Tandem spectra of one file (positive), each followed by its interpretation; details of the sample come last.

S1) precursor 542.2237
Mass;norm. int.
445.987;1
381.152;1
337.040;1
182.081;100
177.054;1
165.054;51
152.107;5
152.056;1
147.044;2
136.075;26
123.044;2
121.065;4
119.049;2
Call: Tentative composition C25H36NO12+. Another ion of the same compound would help confirm this. RT 116 s.
Peaks:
- 182.081 C9H12NO3+
- 165.054 C9H9O3+
- 152.107 C9H14NO+
- 136.075 C8H10NO+

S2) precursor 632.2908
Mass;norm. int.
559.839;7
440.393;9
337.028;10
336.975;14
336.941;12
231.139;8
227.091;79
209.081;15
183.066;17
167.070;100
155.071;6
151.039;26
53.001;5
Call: Tentative composition C29H46NO14+. RT 124 s.
Peaks:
- 231.139 C15H19O2+
- 227.091 C11H15O5+
- 209.081 C11H13O4+
- 183.066 C9H11O4+
- 167.070 C9H11O3+
- 155.071 C8H11O3+
- 151.039 C8H7O3+
- 53.001 C3HO+

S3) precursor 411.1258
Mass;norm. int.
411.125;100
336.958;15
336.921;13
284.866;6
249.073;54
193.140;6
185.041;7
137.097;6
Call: Tentatively Verbenalin, COC(=O)C1=COC(OC2OC(CO)C(O)C(O)C2O)C2C(C)CC(=O)C12 or a related isomer (C17H24O10, [M+Na]+). RT 126 s.
Peaks:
- 411.125 precursor
- 249.073 C11H14NaO5+ (C6H10O5 lost)
- 185.041 C6H10NaO5+
Candidates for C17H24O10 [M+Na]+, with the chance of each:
- Verbenalin, COC(=O)C1=COC(OC2OC(CO)C(O)C(O)C2O)C2C(C)CC(=O)C12 0.52
- Geniposide, COC(=O)C1=COC(OC2OC(CO)C(O)C(O)C2O)C2C(CO)=CCC12 0.12
- COC(=O)C1=COC(OC2OC(CO)C(O)C(O)C2O)C2C(OC)=CCC12 0.06
- other 0.30

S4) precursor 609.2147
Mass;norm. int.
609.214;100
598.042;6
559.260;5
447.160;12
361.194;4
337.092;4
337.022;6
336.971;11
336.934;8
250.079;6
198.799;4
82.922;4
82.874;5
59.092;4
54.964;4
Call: Tentative composition C27H38NaO14+. RT 128 s.

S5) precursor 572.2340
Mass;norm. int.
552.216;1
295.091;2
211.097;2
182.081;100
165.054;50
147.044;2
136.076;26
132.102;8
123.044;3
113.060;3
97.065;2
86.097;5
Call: Tentative formulas, best first: C26H38NO13+ (94% of fragment height). Under C26H38NO13+: peaks explained: 182.081 C9H12NO3+, 165.054 C9H9O3+. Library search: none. RT 137 s.

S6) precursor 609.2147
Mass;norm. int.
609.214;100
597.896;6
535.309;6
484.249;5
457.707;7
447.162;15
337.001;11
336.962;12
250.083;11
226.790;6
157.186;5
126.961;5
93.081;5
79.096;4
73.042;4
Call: Tentative composition C27H38NaO14+. RT 149 s.

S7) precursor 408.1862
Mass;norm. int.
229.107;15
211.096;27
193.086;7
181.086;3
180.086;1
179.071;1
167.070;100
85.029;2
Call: Tentatively COc1cc(CC(O)CO)cc(OC)c1OC1OC(CO)C(O)C(O)C1O or a related isomer (C17H26O10, [M+NH4]+). RT 155 s.
Peaks:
- 229.107 C11H17O5+ (C6H13NO5 lost)
- 211.096 C11H15O4+ (C6H15NO6 lost)
- 193.086 C11H13O3+
- 167.070 C9H11O3+
Candidates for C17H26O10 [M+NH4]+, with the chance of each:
- COc1cc(CC(O)CO)cc(OC)c1OC1OC(CO)C(O)C(O)C1O 0.33
- Todatriol glucoside, COc1cc(CC(O)COC2OC(CO)C(O)C(O)C2O)cc(O)c1OC 0.10
- COc1cc(CC(O)COC2OC(CO)C(O)C(O)C2O)cc(OC)c1O 0.06
- other 0.51

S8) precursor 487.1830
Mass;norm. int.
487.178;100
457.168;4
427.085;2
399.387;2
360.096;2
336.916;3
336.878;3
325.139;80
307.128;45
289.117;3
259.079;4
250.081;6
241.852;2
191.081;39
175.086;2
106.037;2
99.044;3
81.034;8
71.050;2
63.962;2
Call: Small ions: 81.034 C5H5O+. Tentative formulas, best first: C24H31N4O3S2+ (78% of fragment height). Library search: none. RT 193 s.

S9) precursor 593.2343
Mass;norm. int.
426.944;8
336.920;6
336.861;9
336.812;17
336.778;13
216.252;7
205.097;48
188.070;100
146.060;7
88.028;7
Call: Tentative formulas, best first: C28H37N2O12+ (48% of fragment height). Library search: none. RT 200 s.

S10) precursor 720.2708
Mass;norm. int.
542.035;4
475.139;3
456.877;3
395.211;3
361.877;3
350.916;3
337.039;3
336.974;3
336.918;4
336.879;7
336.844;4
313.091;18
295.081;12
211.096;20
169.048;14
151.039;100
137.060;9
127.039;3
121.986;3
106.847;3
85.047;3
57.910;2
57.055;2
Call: Likely formula C31H42O18 ([M+NH4]+, ion C31H46NO18+). RT 208 s.
Peaks:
- 313.091 C14H17O8+
- 295.081 C14H15O7+
- 211.096 C11H15O4+
- 169.048 C8H9O4+
- 151.039 C8H7O3+
- 137.060 C8H9O2+
Candidates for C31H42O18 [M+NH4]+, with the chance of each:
- CC=C1C(OC2OC(CO)C(O)C(O)C2O)OC=C(C(=O)OC)C1CC(=O)OCCc1ccc(O)c(OC2OC(CO)C(O)C(O)C2O)c1 0.09
- CC=C1C(OC2OC(CO)C(O)C(O)C2O)OC=C(C(=O)OC)C1CC(=O)OCCc1ccc(OC2OC(CO)C(O)C(O)C2O)c(O)c1 0.05
- other 0.86

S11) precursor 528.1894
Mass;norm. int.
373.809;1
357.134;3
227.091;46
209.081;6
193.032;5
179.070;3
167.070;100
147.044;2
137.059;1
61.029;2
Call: Tentative formulas, best first: C24H34NO10S+ (92% of fragment height). Under C24H34NO10S+: peaks explained: 227.091 C11H15O5+, 209.081 C11H13O4+, 193.032 C10H9O2S+, 167.070 C9H11O3+. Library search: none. RT 218 s.

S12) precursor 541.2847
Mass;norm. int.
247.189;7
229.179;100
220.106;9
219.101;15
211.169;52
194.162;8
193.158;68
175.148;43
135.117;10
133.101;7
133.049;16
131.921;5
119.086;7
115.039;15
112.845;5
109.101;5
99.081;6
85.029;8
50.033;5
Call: Tentative composition C24H45O13+. RT 224 s.
Peaks:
- 247.189 C13H27O4+
- 229.179 C13H25O3+
- 219.101 C13H15O3+
- 211.169 C13H23O2+
- 193.158 C13H21O+
- 175.148 C13H19+
- 135.117 C10H15+
- 133.101 C10H13+
- 133.049 C5H9O4+
- 119.086 C9H11+
- 115.039 C5H7O3+
- 109.101 C8H13+
- 99.081 C6H11O+
- 85.029 C4H5O2+

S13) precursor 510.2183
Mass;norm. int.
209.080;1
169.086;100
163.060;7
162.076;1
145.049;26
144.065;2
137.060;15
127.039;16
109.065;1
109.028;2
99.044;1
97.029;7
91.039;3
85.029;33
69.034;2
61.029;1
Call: Tentatively COc1cc(C)cc(OC)c1OC1OC(COC2OC(CO)C(O)C(O)C2O)C(O)C(O)C1O or a related isomer (C21H32O13, [M+NH4]+). RT 236 s.
Peaks:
- 169.086 C9H13O3+
- 163.060 C6H11O5+
- 137.060 C8H9O2+
- 127.039 C6H7O3+
- 97.029 C5H5O2+
- 85.029 C4H5O2+
Candidates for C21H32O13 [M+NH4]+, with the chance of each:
- COc1cc(C)cc(OC)c1OC1OC(COC2OC(CO)C(O)C(O)C2O)C(O)C(O)C1O 0.24
- other 0.76

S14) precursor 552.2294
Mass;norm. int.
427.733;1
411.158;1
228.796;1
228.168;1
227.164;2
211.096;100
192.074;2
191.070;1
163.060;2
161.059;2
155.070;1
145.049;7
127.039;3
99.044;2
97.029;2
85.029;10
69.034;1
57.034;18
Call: Tentative composition C23H38NO14+. RT 238 s.
Peaks:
- 211.096 C11H15O4+
- 85.029 C4H5O2+
- 57.034 C3H5O+

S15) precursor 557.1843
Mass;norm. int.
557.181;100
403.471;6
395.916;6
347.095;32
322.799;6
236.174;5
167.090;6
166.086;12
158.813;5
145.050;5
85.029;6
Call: Tentative composition C23H34NaO14+. RT 241 s.
Peaks:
- 557.181 precursor
- 85.029 C4H5O2+

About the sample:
Organism: Pachypodium succulentum
MS platform: Orbitrap Fusion
Sample: material: stem; setting: botanical garden, adult live plants
Title: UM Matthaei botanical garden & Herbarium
